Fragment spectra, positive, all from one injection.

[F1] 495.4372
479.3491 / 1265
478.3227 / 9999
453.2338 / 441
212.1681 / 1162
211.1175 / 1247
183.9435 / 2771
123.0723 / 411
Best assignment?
Ion formula probably C31H59O4+. This scan alone may not settle the call. Much of the strong signal is not assigned to this ion. Retention 33.4 min.

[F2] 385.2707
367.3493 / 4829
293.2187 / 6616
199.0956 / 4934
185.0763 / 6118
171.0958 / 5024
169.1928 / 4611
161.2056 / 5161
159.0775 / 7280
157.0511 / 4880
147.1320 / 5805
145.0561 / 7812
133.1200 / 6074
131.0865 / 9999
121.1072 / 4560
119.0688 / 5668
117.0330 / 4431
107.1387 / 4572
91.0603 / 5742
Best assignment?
Ion formula probably C25H37O3+. Much of the strong signal is not assigned to this ion. Retention 33.6 min.

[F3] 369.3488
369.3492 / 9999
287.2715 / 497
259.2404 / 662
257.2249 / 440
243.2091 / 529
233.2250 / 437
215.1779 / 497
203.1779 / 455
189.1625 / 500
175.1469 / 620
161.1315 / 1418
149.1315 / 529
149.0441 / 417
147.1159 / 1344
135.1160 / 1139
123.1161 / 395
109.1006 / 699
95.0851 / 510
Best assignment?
[M+H-H2O]+ of C27H46O; a weak lead is Cholesterol, CC(C)CCCC(C)C1CCC2C3CC=C4CC(O)CCC4(C)C3CCC12C or something close to it. Retention 33.7 min.
Candidates for C27H46O [M+H-H2O]+, with the chance of each: Cholesterol, CC(C)CCCC(C)C1CCC2C3CC=C4CC(O)CCC4(C)C3CCC12C, p=31%; other, p=69%
Annotated peaks: 369.3492: C27H45+ (precursor); 287.2715: C21H35+; 259.2404: C19H31+; 257.2249: C19H29+; 243.2091: C18H27+; 233.2250: C17H29+; 215.1779: C16H23+; 203.1779: C15H23+; 189.1625: C14H21+; 175.1469: C13H19+; 161.1315: C12H17+; 149.1315: C11H17+; 147.1159: C11H15+; 135.1160: C10H15+; 123.1161: C9H15+; 109.1006: C8H13+; 95.0851: C7H11+

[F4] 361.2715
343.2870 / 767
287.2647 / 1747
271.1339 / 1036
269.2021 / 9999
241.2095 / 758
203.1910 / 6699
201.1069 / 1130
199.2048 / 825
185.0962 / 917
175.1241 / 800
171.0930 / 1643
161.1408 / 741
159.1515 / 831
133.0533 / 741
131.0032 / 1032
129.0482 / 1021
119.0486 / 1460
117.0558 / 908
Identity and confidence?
The ion is C23H37O3+. This scan alone may not settle the call. Much of the strong signal is not assigned to this ion. Retention 33.8 min.

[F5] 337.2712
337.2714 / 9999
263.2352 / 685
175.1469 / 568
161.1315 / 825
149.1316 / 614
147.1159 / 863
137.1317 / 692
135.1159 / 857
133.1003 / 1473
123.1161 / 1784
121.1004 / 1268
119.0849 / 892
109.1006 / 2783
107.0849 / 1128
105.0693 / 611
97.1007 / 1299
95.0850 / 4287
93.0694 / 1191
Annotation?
Probably MG 18:2, C21H38O4, as [M+H-H2O]+. Retention 34.1 min.
Annotated peaks: 337.2714: C21H37O3+ (precursor); 263.2352: C18H31O+; 175.1469: C13H19+; 161.1315: C12H17+; 149.1316: C11H17+; 147.1159: C11H15+; 137.1317: C10H17+; 135.1159: C10H15+; 133.1003: C10H13+; 123.1161: C9H15+; 121.1004: C9H13+; 119.0849: C9H11+; 109.1006: C8H13+; 107.0849: C8H11+; 105.0693: C8H9+; 97.1007: C7H13+; 95.0850: C7H11+; 93.0694: C7H9+

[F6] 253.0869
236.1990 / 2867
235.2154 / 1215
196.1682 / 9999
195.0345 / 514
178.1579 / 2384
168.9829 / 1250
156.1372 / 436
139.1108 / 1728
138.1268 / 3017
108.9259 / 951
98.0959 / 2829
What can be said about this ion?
No confident match or formula. Retention 34.2 min.

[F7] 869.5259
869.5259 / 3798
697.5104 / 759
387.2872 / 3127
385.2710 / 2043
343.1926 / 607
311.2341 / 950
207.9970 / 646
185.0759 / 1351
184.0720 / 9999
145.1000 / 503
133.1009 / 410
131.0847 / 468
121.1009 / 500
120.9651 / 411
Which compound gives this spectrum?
Fragments with one fitting formula: 145.1000 C11H13+, 121.1009 C9H13+. Retention 34.4 min.

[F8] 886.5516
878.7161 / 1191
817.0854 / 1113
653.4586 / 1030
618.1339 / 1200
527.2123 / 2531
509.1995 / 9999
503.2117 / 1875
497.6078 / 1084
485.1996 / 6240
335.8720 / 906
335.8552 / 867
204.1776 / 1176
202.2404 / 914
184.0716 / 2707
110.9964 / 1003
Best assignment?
Ion formula probably C50H81NO10P+. Another ion of the same compound would help confirm this. Retention 34.7 min.

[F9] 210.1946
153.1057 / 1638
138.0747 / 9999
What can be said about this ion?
The ion is C12H24N3+. This scan alone may not settle the call. Much of the strong signal is not assigned to this ion. Retention 34.7 min.

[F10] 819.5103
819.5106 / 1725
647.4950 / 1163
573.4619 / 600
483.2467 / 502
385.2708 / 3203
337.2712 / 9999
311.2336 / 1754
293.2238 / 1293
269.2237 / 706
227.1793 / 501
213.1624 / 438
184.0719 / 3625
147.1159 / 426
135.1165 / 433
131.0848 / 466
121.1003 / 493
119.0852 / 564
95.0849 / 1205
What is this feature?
Fragments with one fitting formula: 119.0852 C9H11+, 95.0849 C7H11+. Retention 35.0 min.

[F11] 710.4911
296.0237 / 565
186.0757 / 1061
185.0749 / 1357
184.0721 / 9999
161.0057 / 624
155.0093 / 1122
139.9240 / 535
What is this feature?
Ion formula probably C36H73NO10P+. Retention 35.0 min.
Candidates for C36H72NO10P [M+H]+, with the chance of each: CCCCCCCCCCCCCCCCCC(=O)OCC(COOP(=O)(O[O-])OCC[N+](C)(C)C)OC(=O)CCCCCCCCC, p=11%; other, p=89%
Annotated peaks: 184.0721: C5H15NO4P+; 155.0093: C3H8O5P+

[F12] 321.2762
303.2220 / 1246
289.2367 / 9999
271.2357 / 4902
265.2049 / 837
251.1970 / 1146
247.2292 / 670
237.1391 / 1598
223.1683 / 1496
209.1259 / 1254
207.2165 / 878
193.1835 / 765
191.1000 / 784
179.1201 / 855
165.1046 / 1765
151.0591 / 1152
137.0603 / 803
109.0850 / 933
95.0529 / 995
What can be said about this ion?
The ion is C21H37O2+. This scan alone may not settle the call. Much of the strong signal is not assigned to this ion. Retention 35.1 min.

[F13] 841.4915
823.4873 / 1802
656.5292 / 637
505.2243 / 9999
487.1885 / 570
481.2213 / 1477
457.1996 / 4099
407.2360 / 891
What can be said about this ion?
Ion formula probably C46H75NaO10P+. This scan alone may not settle the call. Retention 35.1 min.

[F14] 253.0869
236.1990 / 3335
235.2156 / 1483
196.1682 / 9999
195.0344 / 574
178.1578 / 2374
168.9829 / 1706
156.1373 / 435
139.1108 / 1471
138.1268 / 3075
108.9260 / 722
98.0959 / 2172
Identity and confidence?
Unknown. Retention 35.2 min.

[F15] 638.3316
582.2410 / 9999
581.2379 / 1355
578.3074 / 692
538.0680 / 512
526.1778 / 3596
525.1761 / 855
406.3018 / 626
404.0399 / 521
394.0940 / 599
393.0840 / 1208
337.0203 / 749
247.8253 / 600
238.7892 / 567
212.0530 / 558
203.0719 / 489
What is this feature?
The ion is C33H54NO7P2+. Another ion of the same compound would help confirm this. Much of the strong signal is not assigned to this ion. Retention 35.5 min.

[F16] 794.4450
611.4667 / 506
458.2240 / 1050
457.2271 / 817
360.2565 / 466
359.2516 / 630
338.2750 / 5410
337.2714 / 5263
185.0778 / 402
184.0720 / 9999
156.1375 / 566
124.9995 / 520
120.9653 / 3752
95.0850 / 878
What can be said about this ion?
Fragments with one fitting formula: 156.1375 C9H18NO+, 95.0850 C7H11+. Retention 35.7 min.

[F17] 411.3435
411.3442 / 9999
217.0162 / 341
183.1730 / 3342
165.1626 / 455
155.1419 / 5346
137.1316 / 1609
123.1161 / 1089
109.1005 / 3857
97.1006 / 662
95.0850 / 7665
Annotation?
Ion formula probably C25H47O4+. Retention 35.8 min.
Annotated peaks: 411.3442: C25H47O4+ (precursor); 183.1730: C12H23O+; 165.1626: C12H21+; 155.1419: C10H19O+; 137.1316: C10H17+; 123.1161: C9H15+; 109.1005: C8H13+; 97.1006: C7H13+; 95.0850: C7H11+

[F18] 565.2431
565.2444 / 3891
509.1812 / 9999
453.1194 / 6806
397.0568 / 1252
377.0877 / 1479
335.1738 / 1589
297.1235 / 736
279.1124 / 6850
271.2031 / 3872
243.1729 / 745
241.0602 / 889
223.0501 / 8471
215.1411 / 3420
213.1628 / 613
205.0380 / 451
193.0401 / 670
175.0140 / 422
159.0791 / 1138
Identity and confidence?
Ion formula probably C29H43O7P2+. Retention 35.9 min.
Annotated peaks: 565.2444: C29H43O7P2+ (precursor); 509.1812: C25H35O7P2+; 453.1194: C21H27O7P2+; 397.0568: C17H19O7P2+; 377.0877: C15H23O7P2+; 297.1235: C15H22O4P+; 279.1124: C15H20O3P+; 271.2031: C19H27O+; 243.1729: C17H23O+; 241.0602: C11H14O4P+; 223.0501: C11H12O3P+; 215.1411: C15H19O+; 213.1628: C16H21+; 205.0380: C4H15O5P2+; 175.0140: C6H8O4P+; 159.0791: C11H11O+

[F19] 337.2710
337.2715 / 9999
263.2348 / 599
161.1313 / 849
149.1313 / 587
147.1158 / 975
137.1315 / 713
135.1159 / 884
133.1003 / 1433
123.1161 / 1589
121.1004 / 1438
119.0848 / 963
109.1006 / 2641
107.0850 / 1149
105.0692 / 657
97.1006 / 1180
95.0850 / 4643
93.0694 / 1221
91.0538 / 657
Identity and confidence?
Probably MG 18:2, C21H38O4, as [M+H-H2O]+. Retention 36.2 min.
Annotated peaks: 337.2715: C21H37O3+ (precursor); 263.2348: C18H31O+; 161.1313: C12H17+; 149.1313: C11H17+; 147.1158: C11H15+; 137.1315: C10H17+; 135.1159: C10H15+; 133.1003: C10H13+; 123.1161: C9H15+; 121.1004: C9H13+; 119.0848: C9H11+; 109.1006: C8H13+; 107.0850: C8H11+; 105.0692: C8H9+; 97.1006: C7H13+; 95.0850: C7H11+; 93.0694: C7H9+; 91.0538: C7H7+

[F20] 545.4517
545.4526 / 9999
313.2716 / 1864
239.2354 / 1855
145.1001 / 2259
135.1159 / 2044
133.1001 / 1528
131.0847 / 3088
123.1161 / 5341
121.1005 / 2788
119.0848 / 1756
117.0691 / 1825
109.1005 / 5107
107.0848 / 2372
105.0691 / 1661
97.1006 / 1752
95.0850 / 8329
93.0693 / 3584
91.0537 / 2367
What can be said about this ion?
C35H61O4+; most likely C35H62O5 as [M+H-H2O]+. No structure assigned. Retention 36.3 min.
Annotated peaks: 545.4526: C35H61O4+ (precursor); 313.2716: C19H37O3+; 239.2354: C16H31O+; 145.1001: C11H13+; 135.1159: C10H15+; 133.1001: C10H13+; 131.0847: C10H11+; 123.1161: C9H15+; 121.1005: C9H13+; 119.0848: C9H11+; 117.0691: C9H9+; 109.1005: C8H13+; 107.0848: C8H11+; 105.0691: C8H9+; 97.1006: C7H13+; 95.0850: C7H11+; 93.0693: C7H9+; 91.0537: C7H7+

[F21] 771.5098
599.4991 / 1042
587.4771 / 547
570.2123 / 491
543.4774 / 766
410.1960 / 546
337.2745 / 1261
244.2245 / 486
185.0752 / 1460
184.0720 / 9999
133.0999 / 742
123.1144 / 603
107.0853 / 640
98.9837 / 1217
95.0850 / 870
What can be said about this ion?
Fragments with one fitting formula: 133.0999 C10H13+, 107.0853 C8H11+, 95.0850 C7H11+. Retention 36.3 min.

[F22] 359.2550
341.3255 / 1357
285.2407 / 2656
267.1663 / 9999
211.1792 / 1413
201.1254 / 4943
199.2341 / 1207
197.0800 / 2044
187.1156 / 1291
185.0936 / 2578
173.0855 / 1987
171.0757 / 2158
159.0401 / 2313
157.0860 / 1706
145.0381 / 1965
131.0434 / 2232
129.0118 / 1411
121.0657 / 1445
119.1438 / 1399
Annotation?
Ion formula probably C23H35O3+. Much of the strong signal is not assigned to this ion. Retention 36.4 min.

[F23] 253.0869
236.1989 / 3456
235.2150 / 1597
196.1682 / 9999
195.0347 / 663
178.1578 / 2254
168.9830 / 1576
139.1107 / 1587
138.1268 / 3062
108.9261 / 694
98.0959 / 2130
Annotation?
Unknown. Retention 36.4 min.

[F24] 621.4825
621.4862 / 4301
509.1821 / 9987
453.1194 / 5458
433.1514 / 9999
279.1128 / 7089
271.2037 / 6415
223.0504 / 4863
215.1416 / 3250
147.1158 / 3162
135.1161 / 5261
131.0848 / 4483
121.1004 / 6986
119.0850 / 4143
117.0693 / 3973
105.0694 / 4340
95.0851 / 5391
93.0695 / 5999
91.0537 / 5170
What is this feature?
Fragments with one fitting formula: 147.1158 C11H15+, 135.1161 C10H15+, 131.0848 C10H11+, 121.1004 C9H13+, 119.0850 C9H11+, 117.0693 C9H9+, 105.0694 C8H9+, 95.0851 C7H11+, 93.0695 C7H9+, 91.0537 C7H7+. Retention 36.6 min.

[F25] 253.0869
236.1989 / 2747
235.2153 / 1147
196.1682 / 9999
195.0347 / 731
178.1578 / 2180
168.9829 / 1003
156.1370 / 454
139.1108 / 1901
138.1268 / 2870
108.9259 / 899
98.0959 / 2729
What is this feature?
Unassigned. Retention 37.5 min.

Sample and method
Organism: Mus musculus
Sample: method: LC-MS/MS lipidomics, HSS T3 column, Velos Orbitrap, positive mode; strain: C57BL/6J; material: lung
Dataset: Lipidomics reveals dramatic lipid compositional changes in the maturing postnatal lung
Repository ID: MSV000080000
